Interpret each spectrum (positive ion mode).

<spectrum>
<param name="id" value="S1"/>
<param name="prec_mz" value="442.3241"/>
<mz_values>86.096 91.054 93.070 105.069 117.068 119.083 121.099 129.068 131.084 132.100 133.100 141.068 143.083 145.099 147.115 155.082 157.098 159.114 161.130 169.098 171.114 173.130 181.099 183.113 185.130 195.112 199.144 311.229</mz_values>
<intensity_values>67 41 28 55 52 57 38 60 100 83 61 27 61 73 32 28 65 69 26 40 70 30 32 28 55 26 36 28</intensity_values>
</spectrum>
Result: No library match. No confident formula. By mass alone: 105.069 C8H9+, 93.070 C7H9+, 91.054 C7H7+, 86.096 C5H12N+. Possible markers: 91.054 (benzyl or tropylium), 86.096 (leucine or isoleucine immonium). tR 7.9 min.

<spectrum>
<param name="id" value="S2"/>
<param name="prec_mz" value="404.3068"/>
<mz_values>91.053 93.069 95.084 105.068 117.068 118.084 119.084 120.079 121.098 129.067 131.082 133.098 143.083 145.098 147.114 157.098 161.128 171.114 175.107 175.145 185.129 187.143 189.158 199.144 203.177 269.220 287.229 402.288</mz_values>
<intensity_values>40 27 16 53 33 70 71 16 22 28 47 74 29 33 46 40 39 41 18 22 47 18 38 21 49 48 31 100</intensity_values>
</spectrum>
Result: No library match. No confident formula. By mass alone: 161.128 C7H17N2O2+, 93.069 C7H9+, 91.053 C7H7+. Possible markers: 91.053 (benzyl or tropylium). tR 7.7 min.

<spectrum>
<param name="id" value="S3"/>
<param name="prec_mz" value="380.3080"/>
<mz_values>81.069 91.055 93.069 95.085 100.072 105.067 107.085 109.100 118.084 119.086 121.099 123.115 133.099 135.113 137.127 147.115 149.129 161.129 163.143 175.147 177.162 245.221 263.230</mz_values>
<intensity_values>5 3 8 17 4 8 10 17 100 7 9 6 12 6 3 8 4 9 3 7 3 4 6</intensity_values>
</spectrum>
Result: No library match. No confident formula. By mass alone: 107.085 C8H11+, 95.085 C7H11+, 93.069 C7H9+. tR 7.7 min.

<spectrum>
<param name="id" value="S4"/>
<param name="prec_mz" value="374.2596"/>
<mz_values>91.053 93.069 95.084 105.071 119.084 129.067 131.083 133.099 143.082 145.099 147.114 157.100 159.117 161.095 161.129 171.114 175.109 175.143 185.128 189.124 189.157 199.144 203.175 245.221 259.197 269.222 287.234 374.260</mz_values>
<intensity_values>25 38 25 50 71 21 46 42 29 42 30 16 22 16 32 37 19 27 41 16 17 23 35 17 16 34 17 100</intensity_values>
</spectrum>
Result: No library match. No confident formula. By mass alone: 159.117 C12H15+, 143.082 C6H11N2O2+, 93.069 C7H9+. tR 7.3 min.

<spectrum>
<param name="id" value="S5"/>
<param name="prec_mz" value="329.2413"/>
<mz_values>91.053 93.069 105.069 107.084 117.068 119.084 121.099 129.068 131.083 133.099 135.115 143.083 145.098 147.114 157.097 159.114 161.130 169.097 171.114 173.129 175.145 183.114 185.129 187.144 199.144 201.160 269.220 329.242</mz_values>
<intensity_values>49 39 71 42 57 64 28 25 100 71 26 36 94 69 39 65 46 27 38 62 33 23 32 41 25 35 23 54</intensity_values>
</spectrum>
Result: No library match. No confident formula. Precursor loses C2H4O2 to 269.220. By mass alone: 157.097 C7H13N2O2+, 93.069 C7H9+, 91.053 C7H7+. Possible markers: 91.053 (benzyl or tropylium). tR 7.8 min.

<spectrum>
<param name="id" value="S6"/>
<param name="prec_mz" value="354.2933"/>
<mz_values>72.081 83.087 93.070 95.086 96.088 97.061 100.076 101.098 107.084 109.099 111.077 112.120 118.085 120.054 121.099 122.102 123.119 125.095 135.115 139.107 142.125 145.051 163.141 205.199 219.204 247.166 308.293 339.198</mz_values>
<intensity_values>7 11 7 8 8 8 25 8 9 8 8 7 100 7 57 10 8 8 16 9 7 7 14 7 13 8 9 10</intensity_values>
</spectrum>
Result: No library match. No confident formula. By mass alone: 100.076 C5H10NO+, 95.086 C7H11+, 93.070 C7H9+, 72.081 C4H10N+. tR 7.6 min.

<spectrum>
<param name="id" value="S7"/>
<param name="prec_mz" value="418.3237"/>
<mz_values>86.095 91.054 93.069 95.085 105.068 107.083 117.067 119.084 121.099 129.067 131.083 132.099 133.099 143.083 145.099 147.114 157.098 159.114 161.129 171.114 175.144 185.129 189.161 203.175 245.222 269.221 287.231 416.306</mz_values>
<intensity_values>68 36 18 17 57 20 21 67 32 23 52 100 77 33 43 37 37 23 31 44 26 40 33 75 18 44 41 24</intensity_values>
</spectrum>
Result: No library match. No confident formula. By mass alone: 95.085 C7H11+, 93.069 C7H9+, 91.054 C7H7+. Possible markers: 91.054 (benzyl or tropylium). tR 7.9 min.

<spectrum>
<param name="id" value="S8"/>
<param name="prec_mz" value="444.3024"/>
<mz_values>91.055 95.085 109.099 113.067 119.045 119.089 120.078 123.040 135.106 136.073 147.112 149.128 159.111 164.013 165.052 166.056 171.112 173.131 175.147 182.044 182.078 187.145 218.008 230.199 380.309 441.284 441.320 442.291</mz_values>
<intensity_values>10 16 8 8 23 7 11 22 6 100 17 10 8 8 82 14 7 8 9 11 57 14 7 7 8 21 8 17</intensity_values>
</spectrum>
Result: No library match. No confident formula. By mass alone: 149.128 C6H17N2O2+, 147.112 C6H15N2O2+, 95.085 C7H11+. tR 7.4 min.

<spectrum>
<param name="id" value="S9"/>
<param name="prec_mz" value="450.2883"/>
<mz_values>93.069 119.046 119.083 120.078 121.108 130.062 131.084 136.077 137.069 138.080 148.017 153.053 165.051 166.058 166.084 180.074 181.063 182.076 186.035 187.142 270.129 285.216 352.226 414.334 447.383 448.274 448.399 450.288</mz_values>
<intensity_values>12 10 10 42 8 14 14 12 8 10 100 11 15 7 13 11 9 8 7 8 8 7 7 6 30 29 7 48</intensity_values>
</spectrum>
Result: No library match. No confident formula. By mass alone: 93.069 C7H9+. tR 7.7 min.

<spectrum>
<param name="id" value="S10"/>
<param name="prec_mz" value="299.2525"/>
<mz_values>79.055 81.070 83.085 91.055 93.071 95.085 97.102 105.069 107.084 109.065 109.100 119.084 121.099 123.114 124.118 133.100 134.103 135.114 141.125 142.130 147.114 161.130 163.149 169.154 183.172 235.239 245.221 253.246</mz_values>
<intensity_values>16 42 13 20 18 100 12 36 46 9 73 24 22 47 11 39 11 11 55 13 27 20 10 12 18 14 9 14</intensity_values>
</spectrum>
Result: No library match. No confident formula. By mass alone: 95.085 C7H11+, 91.055 C7H7+, 83.085 C6H11+, 81.070 C6H9+. Possible markers: 91.055 (benzyl or tropylium). tR 7.3 min.

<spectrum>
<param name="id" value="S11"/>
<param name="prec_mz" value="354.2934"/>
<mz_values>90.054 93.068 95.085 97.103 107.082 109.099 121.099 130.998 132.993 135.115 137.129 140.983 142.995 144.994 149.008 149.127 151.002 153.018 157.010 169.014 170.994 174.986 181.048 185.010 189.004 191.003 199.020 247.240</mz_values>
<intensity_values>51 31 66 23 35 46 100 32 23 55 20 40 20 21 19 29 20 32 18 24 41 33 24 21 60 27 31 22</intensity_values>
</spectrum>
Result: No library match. No confident formula. By mass alone: 95.085 C7H11+, 90.054 C3H8NO2+. tR 7.8 min.

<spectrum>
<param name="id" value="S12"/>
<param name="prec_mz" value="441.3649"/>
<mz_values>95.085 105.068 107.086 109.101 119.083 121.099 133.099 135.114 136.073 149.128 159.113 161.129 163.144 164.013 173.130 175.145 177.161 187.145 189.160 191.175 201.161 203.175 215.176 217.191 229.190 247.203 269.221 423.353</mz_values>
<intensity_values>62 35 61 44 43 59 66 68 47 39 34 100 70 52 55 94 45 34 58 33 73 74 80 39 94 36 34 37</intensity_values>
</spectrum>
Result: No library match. No confident formula. Precursor loses H2O to 423.353. By mass alone: 163.144 C7H19N2O2+, 149.128 C6H17N2O2+, 109.101 C8H13+, 107.086 C8H11+, 95.085 C7H11+. tR 7.3 min.

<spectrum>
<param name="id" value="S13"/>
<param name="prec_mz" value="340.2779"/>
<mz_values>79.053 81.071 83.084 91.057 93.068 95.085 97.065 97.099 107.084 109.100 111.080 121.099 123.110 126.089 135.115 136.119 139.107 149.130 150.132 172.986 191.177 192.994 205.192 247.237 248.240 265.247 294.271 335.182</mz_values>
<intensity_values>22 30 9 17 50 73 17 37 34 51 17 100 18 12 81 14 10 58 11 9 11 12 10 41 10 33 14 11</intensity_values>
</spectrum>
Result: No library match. No confident formula. By mass alone: 97.065 C6H9O+, 95.085 C7H11+, 81.071 C6H9+, 79.053 C6H7+. tR 7.6 min.

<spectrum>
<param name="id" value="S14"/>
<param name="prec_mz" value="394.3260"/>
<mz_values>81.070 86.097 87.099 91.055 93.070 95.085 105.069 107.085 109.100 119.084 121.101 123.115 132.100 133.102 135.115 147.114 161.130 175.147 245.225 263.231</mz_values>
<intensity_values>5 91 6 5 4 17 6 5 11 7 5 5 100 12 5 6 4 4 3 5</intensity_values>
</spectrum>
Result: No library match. No confident formula. By mass alone: 121.101 C9H13+, 107.085 C8H11+, 95.085 C7H11+, 86.097 C5H12N+, 81.070 C6H9+. Possible markers: 86.097 (leucine or isoleucine immonium). tR 7.9 min.

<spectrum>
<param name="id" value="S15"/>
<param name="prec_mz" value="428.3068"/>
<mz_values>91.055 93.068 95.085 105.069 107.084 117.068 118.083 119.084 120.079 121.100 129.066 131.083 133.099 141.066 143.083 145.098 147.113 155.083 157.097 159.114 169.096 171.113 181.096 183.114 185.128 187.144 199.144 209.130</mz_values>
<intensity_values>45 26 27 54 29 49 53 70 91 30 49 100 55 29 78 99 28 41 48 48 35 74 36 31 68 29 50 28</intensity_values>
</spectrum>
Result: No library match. No confident formula. By mass alone: 157.097 C7H13N2O2+, 141.066 C6H9N2O2+, 95.085 C7H11+, 91.055 C7H7+. Possible markers: 91.055 (benzyl or tropylium). tR 7.7 min.

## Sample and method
Species: Mus musculus
Mass spectrometer: impact
Method: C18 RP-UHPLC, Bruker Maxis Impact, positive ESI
Extract: methanol-water (1:1)
Material: caecum tissue
Health: healthy
Study: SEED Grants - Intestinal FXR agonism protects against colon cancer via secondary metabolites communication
Tags: SEED Grants, Mouse, GNPS, Metabolomics
